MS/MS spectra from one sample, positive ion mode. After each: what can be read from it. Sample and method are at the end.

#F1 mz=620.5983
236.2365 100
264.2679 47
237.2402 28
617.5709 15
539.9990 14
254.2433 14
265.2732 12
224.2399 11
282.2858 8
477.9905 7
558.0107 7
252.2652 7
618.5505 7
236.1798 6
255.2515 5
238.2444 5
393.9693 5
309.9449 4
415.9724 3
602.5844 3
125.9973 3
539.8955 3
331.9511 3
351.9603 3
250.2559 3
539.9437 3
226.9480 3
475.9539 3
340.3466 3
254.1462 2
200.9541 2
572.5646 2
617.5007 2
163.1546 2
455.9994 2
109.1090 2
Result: A weak lead: Cer 40:2;O2, C40H77NO3, [M+H]+. It comes off at 10.6 min.
Assigned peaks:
  m/z 236.2365 C16H30N+
  m/z 264.2679 C18H34N+

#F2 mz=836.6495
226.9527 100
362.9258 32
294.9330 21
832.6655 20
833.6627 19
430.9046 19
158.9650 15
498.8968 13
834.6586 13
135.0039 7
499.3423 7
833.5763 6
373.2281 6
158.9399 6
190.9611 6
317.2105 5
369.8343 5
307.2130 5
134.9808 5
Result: Best ion formula, uncertain: C47H91NNaO9+. Another ion of the same compound would help confirm this. Some main peaks are unassigned, so the spectrum may be mixed. It comes off at 10.3 min.

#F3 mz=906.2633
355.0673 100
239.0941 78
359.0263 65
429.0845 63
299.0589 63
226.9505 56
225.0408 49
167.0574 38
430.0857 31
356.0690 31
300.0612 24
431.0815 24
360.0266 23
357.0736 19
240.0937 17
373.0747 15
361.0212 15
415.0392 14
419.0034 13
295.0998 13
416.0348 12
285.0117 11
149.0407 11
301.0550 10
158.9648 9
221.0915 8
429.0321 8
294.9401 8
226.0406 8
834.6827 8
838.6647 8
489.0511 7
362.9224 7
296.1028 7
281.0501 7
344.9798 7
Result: Likely siloxane background ion. It comes off at 11.0 min.

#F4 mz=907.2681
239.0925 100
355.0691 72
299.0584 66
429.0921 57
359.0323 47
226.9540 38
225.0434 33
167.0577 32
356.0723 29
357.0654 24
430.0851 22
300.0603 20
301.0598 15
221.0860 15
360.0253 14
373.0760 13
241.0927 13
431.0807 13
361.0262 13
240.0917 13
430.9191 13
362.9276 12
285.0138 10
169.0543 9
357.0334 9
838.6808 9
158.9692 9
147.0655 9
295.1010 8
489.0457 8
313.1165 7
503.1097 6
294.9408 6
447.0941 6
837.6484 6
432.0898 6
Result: Likely siloxane background ion. It comes off at 11.0 min.

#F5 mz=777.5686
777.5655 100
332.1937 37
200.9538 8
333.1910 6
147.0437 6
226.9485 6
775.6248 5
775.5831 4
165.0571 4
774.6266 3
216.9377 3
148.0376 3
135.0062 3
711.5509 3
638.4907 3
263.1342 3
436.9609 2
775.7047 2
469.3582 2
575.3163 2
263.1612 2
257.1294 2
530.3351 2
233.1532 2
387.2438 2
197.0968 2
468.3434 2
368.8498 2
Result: Best ion formula, uncertain: C44H82KO8+. Another ion of the same compound would help confirm this. It comes off at 9.5 min.

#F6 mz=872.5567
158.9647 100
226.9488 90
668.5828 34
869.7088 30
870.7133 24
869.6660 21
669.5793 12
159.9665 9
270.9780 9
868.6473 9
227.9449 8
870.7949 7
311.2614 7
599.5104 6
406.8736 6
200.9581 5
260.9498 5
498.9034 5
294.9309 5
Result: A weak lead: PC 40:6, C48H84NO8P, [M+K]+. Another ion of the same compound would help confirm this. It comes off at 10.7 min.
Assigned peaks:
  m/z 226.9488 C6H5KO5P+
  m/z 227.9449 C5H4KNO5P+

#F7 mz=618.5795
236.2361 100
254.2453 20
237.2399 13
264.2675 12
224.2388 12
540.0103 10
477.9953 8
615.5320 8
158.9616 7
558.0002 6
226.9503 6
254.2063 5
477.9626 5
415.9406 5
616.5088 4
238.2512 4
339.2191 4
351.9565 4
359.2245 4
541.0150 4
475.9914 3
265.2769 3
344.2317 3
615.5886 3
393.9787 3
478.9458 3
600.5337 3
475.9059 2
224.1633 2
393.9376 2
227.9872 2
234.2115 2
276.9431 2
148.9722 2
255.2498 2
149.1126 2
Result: Probably Cer 40:3;O2, C40H75NO3, as [M+H]+. It comes off at 10.0 min.
Assigned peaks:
  m/z 224.2388 C15H30N+
  m/z 236.2361 C16H30N+
  m/z 238.2512 C16H32N+
  m/z 254.2453 C16H32NO+
  m/z 264.2675 C18H34N+

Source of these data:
Source given for the study: animalia
MS platform: maXis
Preparation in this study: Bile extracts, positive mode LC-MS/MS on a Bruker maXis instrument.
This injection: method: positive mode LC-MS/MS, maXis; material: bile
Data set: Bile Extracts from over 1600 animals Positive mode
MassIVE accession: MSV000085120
